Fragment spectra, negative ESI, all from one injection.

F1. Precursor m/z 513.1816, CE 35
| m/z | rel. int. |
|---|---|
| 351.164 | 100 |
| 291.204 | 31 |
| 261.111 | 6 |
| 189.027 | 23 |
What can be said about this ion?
Ranked ion formulas (unconfirmed): C28H28F3N2O2S- (score 0.46, explains 100%). Elutes at 29.3 min.

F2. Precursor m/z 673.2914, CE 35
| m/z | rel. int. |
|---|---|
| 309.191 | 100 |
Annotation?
Ranked ion formulas (unconfirmed): C39H46O8P- (score 0.33, explains 73%); C41H41N2O7- (score 0.15, explains 68%). Elutes at 29.5 min.

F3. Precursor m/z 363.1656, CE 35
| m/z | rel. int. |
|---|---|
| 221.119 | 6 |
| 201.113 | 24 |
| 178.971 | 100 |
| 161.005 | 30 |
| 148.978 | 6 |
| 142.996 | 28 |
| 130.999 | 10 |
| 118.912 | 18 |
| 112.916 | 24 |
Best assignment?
Best ion formula, uncertain: C16H27O9-. This ion alone may not settle the call. Some main peaks are unassigned, so the spectrum may be mixed. Elutes at 29.6 min.

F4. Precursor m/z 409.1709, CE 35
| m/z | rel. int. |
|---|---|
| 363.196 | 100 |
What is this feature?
Best ion formula, uncertain: C17H29O11-. A better scan would help confirm this. Some main peaks are unassigned, so the spectrum may be mixed. Elutes at 29.6 min.

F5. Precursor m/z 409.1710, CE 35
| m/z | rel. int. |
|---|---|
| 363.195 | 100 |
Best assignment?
Best ion formula, uncertain: C17H29O11-. A better scan would help confirm this. Some main peaks are unassigned, so the spectrum may be mixed. Elutes at 29.7 min.

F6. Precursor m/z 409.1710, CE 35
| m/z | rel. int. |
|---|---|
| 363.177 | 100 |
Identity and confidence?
Best ion formula, uncertain: C17H29O11-. A better scan would help confirm this. Some main peaks are unassigned, so the spectrum may be mixed. Elutes at 29.7 min.

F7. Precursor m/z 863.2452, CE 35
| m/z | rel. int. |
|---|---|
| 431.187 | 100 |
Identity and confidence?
Best ion formula, uncertain: C36H47O24-. Estimated probability 0.56. Elutes at 29.7 min.
Annotated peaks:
431.187 C27H27O5-

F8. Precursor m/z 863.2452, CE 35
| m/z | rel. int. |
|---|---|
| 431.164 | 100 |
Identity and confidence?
Best ion formula, uncertain: C36H47O24-. Estimated probability 0.54. Elutes at 29.8 min.
Annotated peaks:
431.164 C30H23O3-

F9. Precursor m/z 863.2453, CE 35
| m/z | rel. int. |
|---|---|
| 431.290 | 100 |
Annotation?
Best ion formula, uncertain: C36H47O24-. A better scan would help confirm this. Some main peaks are unassigned, so the spectrum may be mixed. Elutes at 29.8 min.

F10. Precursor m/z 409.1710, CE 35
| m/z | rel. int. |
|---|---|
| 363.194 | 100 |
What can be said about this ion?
Best ion formula, uncertain: C17H29O11-. A better scan would help confirm this. Some main peaks are unassigned, so the spectrum may be mixed. Elutes at 30.5 min.

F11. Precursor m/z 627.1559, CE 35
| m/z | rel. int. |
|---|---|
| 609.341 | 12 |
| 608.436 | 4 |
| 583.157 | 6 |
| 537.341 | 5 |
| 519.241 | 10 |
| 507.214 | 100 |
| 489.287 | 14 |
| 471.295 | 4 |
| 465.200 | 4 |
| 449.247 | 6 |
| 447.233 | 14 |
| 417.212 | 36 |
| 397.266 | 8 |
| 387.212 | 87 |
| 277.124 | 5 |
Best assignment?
Best ion formula, uncertain: C27H31O17-. A better scan would help confirm this. Some main peaks are unassigned, so the spectrum may be mixed. Elutes at 31.6 min.

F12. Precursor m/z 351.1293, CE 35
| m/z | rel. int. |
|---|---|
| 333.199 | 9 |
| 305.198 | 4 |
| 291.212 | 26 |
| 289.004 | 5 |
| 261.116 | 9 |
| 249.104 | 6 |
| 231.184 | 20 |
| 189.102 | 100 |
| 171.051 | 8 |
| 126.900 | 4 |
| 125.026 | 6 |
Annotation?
Best ion formula, uncertain: C14H23O10-. This ion alone may not settle the call. Some main peaks are unassigned, so the spectrum may be mixed. Elutes at 31.6 min.

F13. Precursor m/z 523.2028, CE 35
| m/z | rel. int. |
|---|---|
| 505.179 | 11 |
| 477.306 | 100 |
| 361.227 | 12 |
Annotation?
Best ion formula, uncertain: C22H35O14-. A better scan would help confirm this. Some main peaks are unassigned, so the spectrum may be mixed. Elutes at 31.6 min.

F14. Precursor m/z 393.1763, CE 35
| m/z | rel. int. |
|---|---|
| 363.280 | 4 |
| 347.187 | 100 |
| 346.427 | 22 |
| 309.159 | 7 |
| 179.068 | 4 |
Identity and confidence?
Best ion formula, uncertain: C17H29O10-. This ion alone may not settle the call. Some main peaks are unassigned, so the spectrum may be mixed. Elutes at 31.8 min.

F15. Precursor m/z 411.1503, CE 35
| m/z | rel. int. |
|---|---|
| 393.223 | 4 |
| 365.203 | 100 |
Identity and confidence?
Best ion formula, uncertain: C16H27O12-. A better scan would help confirm this. Some main peaks are unassigned, so the spectrum may be mixed. Elutes at 31.8 min.

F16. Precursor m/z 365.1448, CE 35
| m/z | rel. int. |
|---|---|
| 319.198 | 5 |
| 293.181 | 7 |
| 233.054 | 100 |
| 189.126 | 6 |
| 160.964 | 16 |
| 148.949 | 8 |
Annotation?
Best ion formula, uncertain: C15H25O10-. This ion alone may not settle the call. Some main peaks are unassigned, so the spectrum may be mixed. Elutes at 31.8 min.

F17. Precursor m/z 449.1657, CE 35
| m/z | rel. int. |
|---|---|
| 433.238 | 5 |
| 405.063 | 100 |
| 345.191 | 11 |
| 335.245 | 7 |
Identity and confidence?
Best ion formula, uncertain: C19H29O12-. Some main peaks are unassigned, so the spectrum may be mixed. Elutes at 31.9 min.

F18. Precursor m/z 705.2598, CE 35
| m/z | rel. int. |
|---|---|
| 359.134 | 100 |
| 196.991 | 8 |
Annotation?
Best ion formula, uncertain: C31H45O18-. Estimated probability 0.68. Elutes at 32.1 min.
Annotated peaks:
359.134 C16H23O9-

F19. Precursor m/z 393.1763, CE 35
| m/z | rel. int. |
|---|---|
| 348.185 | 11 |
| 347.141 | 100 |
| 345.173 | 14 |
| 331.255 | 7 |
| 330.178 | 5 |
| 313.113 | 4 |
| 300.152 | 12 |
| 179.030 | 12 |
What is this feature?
Best ion formula, uncertain: C17H29O10-. A better scan would help confirm this. Some main peaks are unassigned, so the spectrum may be mixed. Elutes at 32.9 min.

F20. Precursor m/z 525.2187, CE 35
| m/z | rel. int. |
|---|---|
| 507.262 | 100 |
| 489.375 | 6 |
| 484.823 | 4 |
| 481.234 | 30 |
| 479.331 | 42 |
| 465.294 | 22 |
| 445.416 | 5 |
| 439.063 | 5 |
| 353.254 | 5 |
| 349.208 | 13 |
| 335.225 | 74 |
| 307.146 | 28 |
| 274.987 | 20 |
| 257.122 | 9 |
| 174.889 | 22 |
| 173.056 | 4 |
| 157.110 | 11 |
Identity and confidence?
Best ion formula, uncertain: C22H37O14-. This ion alone may not settle the call. Some main peaks are unassigned, so the spectrum may be mixed. Elutes at 32.9 min.

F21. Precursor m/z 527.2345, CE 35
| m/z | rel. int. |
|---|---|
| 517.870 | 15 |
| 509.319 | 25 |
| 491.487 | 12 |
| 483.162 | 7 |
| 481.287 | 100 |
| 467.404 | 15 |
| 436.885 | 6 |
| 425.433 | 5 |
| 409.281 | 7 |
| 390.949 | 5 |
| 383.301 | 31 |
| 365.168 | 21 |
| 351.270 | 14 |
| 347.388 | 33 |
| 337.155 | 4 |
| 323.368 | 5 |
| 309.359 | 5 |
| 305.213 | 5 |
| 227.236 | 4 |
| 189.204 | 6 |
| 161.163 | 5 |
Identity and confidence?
Best ion formula, uncertain: C22H39O14-. Some main peaks are unassigned, so the spectrum may be mixed. Elutes at 33.2 min.

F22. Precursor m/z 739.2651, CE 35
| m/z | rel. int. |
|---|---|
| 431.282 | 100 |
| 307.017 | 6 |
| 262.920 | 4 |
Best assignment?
Ranked ion formulas (unconfirmed): C25H48N4O19P- (score 0.17, explains 81%). Elutes at 33.3 min.

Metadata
Listed for the study as a whole: Petroselinum crispum, blank sample
Acquired on: LTQ-FT (Thermo Fisher Scientific)
Sample metadata: treatment: cultivation shelf grown, 15N labeled; organism: Petroselinum crispum; tissue: shoot; cultivar: Paramount
Study: LC-MS analysis of parsley
